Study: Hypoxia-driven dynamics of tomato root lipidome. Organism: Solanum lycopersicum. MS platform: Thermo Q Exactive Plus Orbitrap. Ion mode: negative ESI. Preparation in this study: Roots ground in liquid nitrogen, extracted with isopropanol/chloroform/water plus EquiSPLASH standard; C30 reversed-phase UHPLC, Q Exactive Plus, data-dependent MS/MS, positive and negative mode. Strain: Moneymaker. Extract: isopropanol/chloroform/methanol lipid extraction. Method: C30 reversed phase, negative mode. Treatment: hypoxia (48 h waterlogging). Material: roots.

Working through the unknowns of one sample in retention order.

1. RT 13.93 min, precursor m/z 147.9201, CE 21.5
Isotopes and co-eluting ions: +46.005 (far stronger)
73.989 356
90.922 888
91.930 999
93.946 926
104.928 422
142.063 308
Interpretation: Reads as inorganic or metal-containing ion. This scan alone may not settle the call. Estimated probability 0.78.

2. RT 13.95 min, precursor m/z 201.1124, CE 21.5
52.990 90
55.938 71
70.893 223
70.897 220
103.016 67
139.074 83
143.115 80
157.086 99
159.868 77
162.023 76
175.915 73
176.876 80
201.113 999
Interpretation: Tentative composition C10H17O4-. This scan alone may not settle the call. The spectrum may be mixed.

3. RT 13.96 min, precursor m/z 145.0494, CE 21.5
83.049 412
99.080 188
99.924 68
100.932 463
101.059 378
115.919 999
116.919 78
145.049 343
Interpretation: Reads as inorganic or metal-containing ion. This scan alone may not settle the call. Estimated probability 0.78. The spectrum may be mixed.

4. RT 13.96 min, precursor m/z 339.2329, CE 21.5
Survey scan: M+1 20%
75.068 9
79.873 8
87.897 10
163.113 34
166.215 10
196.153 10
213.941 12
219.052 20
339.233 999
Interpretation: [M-H]- of C23H32O2; best candidate, uncertain: 2,2`-Methylenebis(6-tert-butyl-p-cresol), Cc1cc(Cc2cc(C)cc(C(C)(C)C)c2O)c(O)c(C(C)(C)C)c1.

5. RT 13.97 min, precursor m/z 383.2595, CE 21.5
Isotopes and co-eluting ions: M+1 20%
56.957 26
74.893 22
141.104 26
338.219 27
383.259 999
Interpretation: Tentative composition C25H35O3-. This scan alone may not settle the call.

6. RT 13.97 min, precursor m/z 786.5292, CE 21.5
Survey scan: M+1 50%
255.233 286 C16H31O2-
279.233 999 C18H31O2-
524.299 45 C24H47NO9P-
740.487 48 C40H71NO9P- (loss of C2H6O)
786.529 803 C42H77NO10P- precursor
Interpretation: C42H77NO10P-; most likely C42H78NO10P as [M-H]-. No structure assigned. Likely class: Glycerophospholipids. Estimated probability 0.98.
Ranked candidates for C42H78NO10P [M-H]-: CCCCCC=CCC=CCCCCCCCC(=O)OC(COC(=O)CCCCCCCCCCCCCCC)COP(=O)(O)OCCNC(C)C(=O)O (7%) | CCCCCC=CCC=CCCCCCCCC(=O)OC(COC(=O)CCCCCCCCCCCCCCC)COP(=O)(O)OCCNC(=O)OCC (in silico) (4%) | not listed (89%)

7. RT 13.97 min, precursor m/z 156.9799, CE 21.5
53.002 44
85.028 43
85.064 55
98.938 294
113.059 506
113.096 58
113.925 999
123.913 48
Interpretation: Reads as inorganic or metal-containing ion. Estimated probability 0.80. The spectrum may be mixed.

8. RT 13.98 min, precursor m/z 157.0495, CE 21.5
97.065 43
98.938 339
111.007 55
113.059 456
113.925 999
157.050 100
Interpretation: Reads as inorganic or metal-containing ion. This scan alone may not settle the call. Estimated probability 0.78. The spectrum may be mixed.

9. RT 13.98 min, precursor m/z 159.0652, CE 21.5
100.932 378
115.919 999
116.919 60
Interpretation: Reads as inorganic or metal-containing ion. Estimated probability 0.80. The spectrum may be mixed.

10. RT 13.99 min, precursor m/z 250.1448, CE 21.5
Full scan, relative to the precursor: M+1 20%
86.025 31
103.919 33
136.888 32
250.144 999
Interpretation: Reads as inorganic or metal-containing ion. This scan alone may not settle the call. Estimated probability 0.78.

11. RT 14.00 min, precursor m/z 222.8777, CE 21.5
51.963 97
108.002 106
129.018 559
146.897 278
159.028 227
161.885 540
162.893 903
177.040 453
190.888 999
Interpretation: Reads as inorganic or metal-containing ion. Estimated probability 0.80.

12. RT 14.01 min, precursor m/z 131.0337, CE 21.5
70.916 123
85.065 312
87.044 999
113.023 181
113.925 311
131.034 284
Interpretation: Precursor loses CO2 to 87.044. No formula scored well. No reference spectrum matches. The spectrum may be mixed.

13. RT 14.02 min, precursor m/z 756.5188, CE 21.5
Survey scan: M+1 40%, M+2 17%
69.934 361
69.939 65
70.103 42
84.060 55
269.248 236 C17H33O2-
279.233 906 C18H31O2-
322.198 43
386.709 42
418.261 40
756.519 999 C41H75NO9P- precursor
Interpretation: Tentative composition C41H75NO9P-. Estimated probability 0.79.

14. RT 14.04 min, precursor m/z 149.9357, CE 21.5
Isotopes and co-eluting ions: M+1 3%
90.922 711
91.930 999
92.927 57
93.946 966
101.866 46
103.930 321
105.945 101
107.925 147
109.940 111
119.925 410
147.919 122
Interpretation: Reads as inorganic or metal-containing ion. Estimated probability 0.80.

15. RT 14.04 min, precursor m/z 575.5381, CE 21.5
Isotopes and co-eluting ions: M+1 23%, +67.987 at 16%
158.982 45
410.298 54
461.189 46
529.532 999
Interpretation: Reads as inorganic or metal-containing ion. Estimated probability 0.65.

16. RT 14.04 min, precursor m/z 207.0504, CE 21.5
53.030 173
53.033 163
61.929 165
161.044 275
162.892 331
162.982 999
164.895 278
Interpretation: Reads as inorganic or metal-containing ion. Estimated probability 0.80. The spectrum may be mixed.

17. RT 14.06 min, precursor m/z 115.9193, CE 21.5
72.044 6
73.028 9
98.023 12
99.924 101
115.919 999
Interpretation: Reads as inorganic or metal-containing ion. Estimated probability 0.80.

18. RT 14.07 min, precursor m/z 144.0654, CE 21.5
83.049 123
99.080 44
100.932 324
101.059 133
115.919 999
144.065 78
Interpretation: Reads as inorganic or metal-containing ion. Estimated probability 0.80.

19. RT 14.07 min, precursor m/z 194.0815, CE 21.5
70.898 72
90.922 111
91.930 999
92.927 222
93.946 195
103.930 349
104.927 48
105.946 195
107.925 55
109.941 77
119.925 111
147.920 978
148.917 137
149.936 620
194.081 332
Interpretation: Reads as inorganic or metal-containing ion. Estimated probability 0.80. The spectrum may be mixed.
